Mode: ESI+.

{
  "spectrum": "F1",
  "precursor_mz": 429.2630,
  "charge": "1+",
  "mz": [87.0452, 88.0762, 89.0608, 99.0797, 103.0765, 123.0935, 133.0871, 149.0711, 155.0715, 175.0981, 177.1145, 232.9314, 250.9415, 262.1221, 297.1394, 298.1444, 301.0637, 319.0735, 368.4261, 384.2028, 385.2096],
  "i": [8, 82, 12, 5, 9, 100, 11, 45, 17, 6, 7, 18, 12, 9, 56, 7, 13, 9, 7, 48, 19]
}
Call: Losses from the precursor: C2H7N to 384.2028. Small ions: 123.0935 C7H11N2+, 89.0608 C4H9O2+, 88.0762 C4H10NO+, 87.0452 C4H7O2+. Formula: undetermined. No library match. RT = 140 s

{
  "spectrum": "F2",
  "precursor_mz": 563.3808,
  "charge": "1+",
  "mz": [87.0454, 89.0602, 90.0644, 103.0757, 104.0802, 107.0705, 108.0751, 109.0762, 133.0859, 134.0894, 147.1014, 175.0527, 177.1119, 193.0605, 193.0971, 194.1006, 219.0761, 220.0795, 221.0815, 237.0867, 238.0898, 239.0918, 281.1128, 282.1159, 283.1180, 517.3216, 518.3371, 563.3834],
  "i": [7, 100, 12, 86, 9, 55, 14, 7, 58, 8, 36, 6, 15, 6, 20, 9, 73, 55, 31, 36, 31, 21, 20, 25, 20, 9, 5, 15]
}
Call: Small ions: 89.0602 C4H9O2+, 87.0454 C4H7O2+. Formula: undetermined. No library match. RT = 167 s

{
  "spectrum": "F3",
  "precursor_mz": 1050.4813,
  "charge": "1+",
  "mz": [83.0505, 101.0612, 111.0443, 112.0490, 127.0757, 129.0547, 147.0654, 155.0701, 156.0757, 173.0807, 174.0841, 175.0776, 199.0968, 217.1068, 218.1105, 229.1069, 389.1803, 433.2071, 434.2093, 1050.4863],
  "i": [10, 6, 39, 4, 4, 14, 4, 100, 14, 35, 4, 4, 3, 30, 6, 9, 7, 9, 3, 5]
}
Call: Ion formula probably C46H77NNaO24+. This ion alone may not settle the call. Estimated probability 0.70. RT = 333 s.
Peak formulas, by exact mass: 83.0505 = C5H7O+; 101.0612 = C5H9O2+; 111.0443 = C6H7O2+; 127.0757 = C7H11O2+; 129.0547 = C6H9O3+; 147.0654 = C6H11O4+; 1050.4863 = C46H77NNaO24+ precursor

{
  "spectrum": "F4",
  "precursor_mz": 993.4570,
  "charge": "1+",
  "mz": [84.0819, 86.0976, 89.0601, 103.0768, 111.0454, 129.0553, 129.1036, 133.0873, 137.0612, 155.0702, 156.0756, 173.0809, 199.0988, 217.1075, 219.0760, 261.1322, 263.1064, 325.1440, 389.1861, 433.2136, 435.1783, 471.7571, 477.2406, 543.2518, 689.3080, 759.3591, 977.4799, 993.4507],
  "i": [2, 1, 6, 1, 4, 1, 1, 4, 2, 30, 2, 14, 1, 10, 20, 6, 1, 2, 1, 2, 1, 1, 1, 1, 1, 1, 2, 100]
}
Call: C44H74NaO23+; most likely C44H74O23 as [M+Na]+. No structure assigned. This ion alone may not settle the call. Estimated probability 0.73. RT = 287 s.
Peak formulas, by exact mass: 89.0601 = C4H9O2+; 111.0454 = C6H7O2+; 137.0612 = C8H9O2+; 993.4507 = C44H74NaO23+ precursor

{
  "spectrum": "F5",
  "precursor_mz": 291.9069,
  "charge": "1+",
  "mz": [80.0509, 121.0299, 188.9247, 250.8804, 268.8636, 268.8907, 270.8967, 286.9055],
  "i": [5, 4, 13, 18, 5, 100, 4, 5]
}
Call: Likely inorganic or metal-containing ion. Estimated probability 0.80. RT = 26 s

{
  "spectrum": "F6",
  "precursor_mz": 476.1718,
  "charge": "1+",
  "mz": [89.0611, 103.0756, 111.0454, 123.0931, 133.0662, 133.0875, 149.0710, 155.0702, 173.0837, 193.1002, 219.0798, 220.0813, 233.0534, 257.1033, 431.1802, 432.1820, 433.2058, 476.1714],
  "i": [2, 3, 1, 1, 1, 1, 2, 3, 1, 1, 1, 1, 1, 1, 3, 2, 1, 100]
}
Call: Losses from the precursor: CO2 to 432.1820. Small ions: 123.0931 C7H11N2+, 89.0611 C4H9O2+. Formula: undetermined. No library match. RT = 218 s

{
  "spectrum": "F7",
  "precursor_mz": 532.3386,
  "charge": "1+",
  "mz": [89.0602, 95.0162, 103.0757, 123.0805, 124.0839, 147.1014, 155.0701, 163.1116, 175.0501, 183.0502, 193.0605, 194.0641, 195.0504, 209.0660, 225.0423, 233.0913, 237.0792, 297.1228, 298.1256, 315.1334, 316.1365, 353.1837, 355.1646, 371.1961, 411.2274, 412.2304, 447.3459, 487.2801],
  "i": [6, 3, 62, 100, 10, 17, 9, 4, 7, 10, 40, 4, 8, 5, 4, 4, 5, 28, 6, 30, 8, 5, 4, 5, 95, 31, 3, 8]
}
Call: Small ions: 89.0602 C4H9O2+. Formula candidates: C25H52NNaO7P+ (score 0.10, explains 96%). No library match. RT = 365 s

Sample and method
Species: Homo sapiens
Mass spectrometer: Q Exactive
Study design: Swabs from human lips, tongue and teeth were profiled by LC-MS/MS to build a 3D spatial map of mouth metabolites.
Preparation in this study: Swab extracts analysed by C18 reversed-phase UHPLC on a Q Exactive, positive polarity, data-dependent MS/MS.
Method: C18 RP-UHPLC, Q Exactive, positive mode
Material: mouth swab
Data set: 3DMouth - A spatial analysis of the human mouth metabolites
